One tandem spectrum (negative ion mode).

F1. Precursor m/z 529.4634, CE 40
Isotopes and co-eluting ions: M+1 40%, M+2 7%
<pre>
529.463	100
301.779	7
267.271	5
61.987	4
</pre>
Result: Ion formula probably C35H61O3-. A better scan would help confirm this. Elutes at 10.3 min.

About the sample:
Sample origin: Homo sapiens; Rickettsia parkeri
Acquired on: Thermo Q Exactive HF hybrid Orbitrap
Study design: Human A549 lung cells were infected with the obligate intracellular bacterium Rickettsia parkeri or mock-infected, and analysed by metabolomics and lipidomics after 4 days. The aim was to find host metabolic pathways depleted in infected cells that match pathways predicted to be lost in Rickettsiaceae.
Run details: material: A549 cells; time: 4 days; treatment: Rickettsia parkeri infection; strain: A549
Project: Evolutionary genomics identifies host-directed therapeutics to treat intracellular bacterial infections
